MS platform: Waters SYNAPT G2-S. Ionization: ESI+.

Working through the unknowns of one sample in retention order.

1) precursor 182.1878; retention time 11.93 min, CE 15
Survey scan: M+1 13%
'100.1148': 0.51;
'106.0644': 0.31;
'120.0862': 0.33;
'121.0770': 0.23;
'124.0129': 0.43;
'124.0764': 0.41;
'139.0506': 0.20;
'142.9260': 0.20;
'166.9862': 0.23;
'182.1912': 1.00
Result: Ion formula probably C12H24N+. A better scan would help confirm this. Some main peaks are unassigned, so the spectrum may be mixed.

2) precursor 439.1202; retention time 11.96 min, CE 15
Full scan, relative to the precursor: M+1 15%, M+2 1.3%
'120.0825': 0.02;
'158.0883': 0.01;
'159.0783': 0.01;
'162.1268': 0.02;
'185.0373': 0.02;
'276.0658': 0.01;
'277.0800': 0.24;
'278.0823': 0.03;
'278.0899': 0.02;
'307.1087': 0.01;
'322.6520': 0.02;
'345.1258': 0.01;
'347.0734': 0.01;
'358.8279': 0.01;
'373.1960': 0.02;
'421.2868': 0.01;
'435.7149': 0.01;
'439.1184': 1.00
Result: Candidate ion formulas, none certain: C14H24N4O10P+ (70% of fragment height).

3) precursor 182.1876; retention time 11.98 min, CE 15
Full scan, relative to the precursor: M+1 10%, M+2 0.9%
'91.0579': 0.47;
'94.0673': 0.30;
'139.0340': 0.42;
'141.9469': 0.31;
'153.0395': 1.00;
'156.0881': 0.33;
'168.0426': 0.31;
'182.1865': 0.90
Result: Ion formula probably C12H24N+. A better scan would help confirm this. Some main peaks are unassigned, so the spectrum may be mixed.

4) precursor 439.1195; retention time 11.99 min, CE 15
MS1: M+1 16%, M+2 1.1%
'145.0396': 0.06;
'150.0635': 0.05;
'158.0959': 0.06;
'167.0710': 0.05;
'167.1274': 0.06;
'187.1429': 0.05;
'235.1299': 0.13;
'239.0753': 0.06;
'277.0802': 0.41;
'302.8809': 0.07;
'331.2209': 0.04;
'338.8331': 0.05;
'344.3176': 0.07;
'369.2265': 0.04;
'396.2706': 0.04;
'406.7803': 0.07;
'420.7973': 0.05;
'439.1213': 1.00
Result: Unknown.

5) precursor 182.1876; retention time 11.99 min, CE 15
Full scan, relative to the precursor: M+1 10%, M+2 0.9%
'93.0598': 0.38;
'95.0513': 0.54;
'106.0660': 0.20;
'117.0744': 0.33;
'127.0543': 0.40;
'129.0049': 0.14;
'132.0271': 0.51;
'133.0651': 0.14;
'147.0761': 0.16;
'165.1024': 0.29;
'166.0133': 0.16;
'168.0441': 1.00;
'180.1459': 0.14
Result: Ion formula probably C12H24N+. A better scan would help confirm this. Some main peaks are unassigned, so the spectrum may be mixed.

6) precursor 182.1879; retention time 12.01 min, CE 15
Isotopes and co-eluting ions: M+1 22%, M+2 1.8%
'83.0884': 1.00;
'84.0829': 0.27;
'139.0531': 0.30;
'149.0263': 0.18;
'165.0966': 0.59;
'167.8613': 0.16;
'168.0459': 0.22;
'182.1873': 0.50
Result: Ion formula probably C12H24N+. A better scan would help confirm this. Some main peaks are unassigned, so the spectrum may be mixed.

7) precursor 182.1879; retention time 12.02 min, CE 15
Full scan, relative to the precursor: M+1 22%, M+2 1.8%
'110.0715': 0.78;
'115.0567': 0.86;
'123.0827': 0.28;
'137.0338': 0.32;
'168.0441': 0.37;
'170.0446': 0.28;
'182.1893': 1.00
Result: Ion formula probably C12H24N+. A better scan would help confirm this. Some main peaks are unassigned, so the spectrum may be mixed.

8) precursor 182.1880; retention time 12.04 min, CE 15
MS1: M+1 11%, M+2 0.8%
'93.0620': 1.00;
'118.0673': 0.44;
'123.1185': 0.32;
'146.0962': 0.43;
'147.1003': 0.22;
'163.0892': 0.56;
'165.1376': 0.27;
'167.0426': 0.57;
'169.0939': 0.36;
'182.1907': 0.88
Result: Ion formula probably C12H24N+. A better scan would help confirm this. Some main peaks are unassigned, so the spectrum may be mixed.
